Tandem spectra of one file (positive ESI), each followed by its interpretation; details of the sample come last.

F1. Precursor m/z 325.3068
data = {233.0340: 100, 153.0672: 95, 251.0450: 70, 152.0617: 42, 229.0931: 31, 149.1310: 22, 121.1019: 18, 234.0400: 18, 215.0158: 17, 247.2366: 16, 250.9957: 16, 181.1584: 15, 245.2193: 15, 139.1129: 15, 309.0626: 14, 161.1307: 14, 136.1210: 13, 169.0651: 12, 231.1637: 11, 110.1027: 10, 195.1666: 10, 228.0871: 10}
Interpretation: Unknown. RT = 787 s

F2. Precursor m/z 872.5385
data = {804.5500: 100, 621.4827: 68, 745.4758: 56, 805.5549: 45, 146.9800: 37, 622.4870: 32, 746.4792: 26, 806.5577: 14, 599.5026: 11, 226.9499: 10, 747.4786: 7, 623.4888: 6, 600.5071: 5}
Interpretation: Best ion formula, uncertain: C47H80NNaO10P+. This ion alone may not settle the call. RT = 734 s.
Peaks: 146.9800 C2H5NaO4P+

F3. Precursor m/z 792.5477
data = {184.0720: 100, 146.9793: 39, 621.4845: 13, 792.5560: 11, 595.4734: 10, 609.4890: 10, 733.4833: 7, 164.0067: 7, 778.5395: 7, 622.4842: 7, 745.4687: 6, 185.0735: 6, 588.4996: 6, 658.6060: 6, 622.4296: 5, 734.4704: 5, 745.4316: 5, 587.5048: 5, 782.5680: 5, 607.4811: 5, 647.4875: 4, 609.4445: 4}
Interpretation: Best ion formula, uncertain: C45H79NO8P+. RT = 717 s.
Peaks: 184.0720 C5H15NO4P+; 734.4704 C41H69NO8P+ loss of C4H10; 792.5560 precursor

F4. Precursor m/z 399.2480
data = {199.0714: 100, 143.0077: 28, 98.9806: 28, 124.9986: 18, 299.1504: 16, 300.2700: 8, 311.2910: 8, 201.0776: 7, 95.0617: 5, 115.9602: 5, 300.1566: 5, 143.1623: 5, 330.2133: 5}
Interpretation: [M+H]+ of C18H39O7P; probably Tri(butoxyethyl)phosphate, CCCCOCCOP(=O)(OCCOCCCC)OCCOCCCC or a near isomer. Likely class: Organic phosphoric acids and derivatives. RT = 698 s.
Structure candidates for C18H39O7P [M+H]+, most likely first: Tri(butoxyethyl)phosphate, CCCCOCCOP(=O)(OCCOCCCC)OCCOCCCC 0.38; other 0.62
Peaks: 124.9986 C2H6O4P+; 199.0714 C6H16O5P+

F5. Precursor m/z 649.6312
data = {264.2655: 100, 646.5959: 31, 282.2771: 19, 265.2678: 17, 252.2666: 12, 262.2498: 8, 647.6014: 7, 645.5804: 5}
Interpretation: Tentatively the lipid Cer 42:2;O2 (C42H81NO3, [M+H]+). The selected precursor is its M+1 isotope peak. RT = 696 s

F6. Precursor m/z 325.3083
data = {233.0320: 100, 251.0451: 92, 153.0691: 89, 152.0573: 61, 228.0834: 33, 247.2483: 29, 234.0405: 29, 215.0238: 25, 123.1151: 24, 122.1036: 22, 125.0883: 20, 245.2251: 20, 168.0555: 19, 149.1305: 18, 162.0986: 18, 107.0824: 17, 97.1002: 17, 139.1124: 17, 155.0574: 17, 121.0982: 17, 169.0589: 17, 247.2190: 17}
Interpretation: Low-mass fragments fit 123.1151 C9H15+, 97.1002 C7H13+. RT = 820 s

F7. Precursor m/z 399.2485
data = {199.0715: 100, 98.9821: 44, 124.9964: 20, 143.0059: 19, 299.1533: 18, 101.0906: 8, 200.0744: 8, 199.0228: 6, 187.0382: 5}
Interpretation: The ion is C18H40O7P+. This scan alone may not settle the call. RT = 818 s

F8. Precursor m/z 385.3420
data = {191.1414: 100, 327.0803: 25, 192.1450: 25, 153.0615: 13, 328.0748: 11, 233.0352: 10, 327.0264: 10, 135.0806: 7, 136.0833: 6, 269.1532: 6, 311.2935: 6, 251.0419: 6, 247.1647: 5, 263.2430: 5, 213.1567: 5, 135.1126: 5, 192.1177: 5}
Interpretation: Ranked ion formulas (unconfirmed): C22H45N2O3+ (score 0.22, explains 43%). RT = 833 s

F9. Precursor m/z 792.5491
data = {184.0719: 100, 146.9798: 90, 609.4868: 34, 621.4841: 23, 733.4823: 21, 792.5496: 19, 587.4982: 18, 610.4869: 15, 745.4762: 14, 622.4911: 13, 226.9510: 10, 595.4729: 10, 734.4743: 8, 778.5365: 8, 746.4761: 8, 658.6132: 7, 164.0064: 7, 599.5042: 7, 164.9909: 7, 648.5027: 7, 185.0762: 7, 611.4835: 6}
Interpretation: Likely formula C45H78NO8P ([M+H]+, ion C45H79NO8P+). Likely class: Glycerophospholipids. RT = 733 s.
Peaks: 184.0719 C5H15NO4P+; 587.4982 C38H67O4+; 621.4841 C41H65O4+; 792.5496 precursor

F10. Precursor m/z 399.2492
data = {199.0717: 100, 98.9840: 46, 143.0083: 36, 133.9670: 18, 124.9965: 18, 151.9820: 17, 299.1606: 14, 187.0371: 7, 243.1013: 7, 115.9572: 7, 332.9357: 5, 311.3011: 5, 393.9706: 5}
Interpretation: [M+H]+ of C18H39O7P; best candidate, uncertain: Tri(butoxyethyl)phosphate, CCCCOCCOP(=O)(OCCOCCCC)OCCOCCCC. Likely class: Organic phosphoric acids and derivatives. RT = 755 s.
Structure candidates for C18H39O7P [M+H]+, most likely first: Tri(butoxyethyl)phosphate, CCCCOCCOP(=O)(OCCOCCCC)OCCOCCCC 0.60; tris[1-(2-methylpropoxy)ethyl] phosphate, CC(C)COC(C)OP(=O)(OC(C)OCC(C)C)OC(C)OCC(C)C 0.06; other 0.34
Peaks: 98.9840 H4O4P+; 143.0083 C2H8O5P+; 199.0717 C6H16O5P+; 299.1606 C12H28O6P+

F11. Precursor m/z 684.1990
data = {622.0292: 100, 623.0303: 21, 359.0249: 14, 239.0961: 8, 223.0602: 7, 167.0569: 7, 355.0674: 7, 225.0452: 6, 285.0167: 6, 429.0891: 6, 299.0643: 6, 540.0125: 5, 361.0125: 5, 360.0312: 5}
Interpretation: Likely siloxane background ion. This scan alone may not settle the call. RT = 771 s

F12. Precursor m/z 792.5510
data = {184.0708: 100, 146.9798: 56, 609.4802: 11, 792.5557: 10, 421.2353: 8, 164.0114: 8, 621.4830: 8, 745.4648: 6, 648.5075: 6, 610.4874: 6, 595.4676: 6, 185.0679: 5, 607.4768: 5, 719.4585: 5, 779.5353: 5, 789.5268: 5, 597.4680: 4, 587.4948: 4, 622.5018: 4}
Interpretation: Best ion formula, uncertain: C45H79NO8P+. RT = 708 s.
Peaks: 184.0708 C5H15NO4P+; 421.2353 C27H33O4+; 587.4948 C38H67O4+; 607.4768 C37H68O4P+; 648.5075 C39H71NO4P+; 719.4585 C41H68O8P+ loss of C4H11N; 792.5557 precursor

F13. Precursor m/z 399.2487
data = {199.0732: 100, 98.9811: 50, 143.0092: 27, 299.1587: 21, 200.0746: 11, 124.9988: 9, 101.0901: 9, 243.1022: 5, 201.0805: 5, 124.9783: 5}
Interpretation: The ion is C18H40O7P+. This scan alone may not settle the call. RT = 788 s

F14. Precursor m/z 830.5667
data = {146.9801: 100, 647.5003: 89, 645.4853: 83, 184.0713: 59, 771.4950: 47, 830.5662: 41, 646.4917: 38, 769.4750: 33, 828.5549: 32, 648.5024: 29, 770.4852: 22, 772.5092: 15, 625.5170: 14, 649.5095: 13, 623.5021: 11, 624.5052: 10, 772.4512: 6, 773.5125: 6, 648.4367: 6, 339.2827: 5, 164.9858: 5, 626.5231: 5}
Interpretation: Best ion formula, uncertain: C46H82NNaO8P+. Likely class: Glycerophospholipids. RT = 720 s.
Peaks: 146.9801 C2H5NaO4P+; 339.2827 C19H40NaO3+; 645.4853 C43H65O4+; 647.5003 C43H67O4+; 830.5662 precursor

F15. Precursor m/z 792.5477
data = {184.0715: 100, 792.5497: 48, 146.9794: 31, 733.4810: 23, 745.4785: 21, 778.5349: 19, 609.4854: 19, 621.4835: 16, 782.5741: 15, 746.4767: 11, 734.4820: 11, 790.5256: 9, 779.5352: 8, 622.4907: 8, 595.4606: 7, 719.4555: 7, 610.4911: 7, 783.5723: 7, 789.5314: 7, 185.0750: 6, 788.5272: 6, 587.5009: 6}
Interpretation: Best ion formula, uncertain: C45H79NO8P+. Likely class: Glycerophospholipids. RT = 732 s.
Peaks: 184.0715 C5H15NO4P+; 719.4555 C41H68O8P+ loss of C4H11N; 746.4767 C43H71O8P+•; 778.5349 C44H77NO8P+ loss of CH2; 792.5497 precursor

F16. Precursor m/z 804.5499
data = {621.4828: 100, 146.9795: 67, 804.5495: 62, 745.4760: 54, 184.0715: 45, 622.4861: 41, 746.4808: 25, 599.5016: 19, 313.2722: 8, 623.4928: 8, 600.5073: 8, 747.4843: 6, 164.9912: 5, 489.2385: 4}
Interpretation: Tentatively the lipid PC 36:4 (C44H80NO8P, [M+Na]+). RT = 726 s.
Peaks: 146.9795 C2H5NaO4P+; 164.9912 C2H7NaO5P+; 313.2722 C19H37O3+; 745.4760 C41H71NaO8P+ loss of C3H9N; 804.5495 precursor

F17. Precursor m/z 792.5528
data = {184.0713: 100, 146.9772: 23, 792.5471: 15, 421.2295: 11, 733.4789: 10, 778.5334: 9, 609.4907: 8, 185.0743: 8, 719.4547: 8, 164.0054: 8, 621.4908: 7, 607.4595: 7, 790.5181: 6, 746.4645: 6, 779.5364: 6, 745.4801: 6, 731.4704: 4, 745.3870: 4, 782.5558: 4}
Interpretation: Best ion formula, uncertain: C45H79NO8P+. Likely class: Glycerophospholipids. RT = 714 s.
Peaks: 184.0713 C5H15NO4P+; 421.2295 C20H38O7P+; 719.4547 C41H68O8P+ loss of C4H11N; 778.5334 C44H77NO8P+ loss of CH2; 792.5471 precursor

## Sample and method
Source given for the study: animalia
Acquired on: maXis
Preparation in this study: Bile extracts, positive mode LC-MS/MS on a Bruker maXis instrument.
Material: bile
Method: positive mode LC-MS/MS, maXis
Title: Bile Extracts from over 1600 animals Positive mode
Keywords: Bile Acids, Animals, Bile Salts
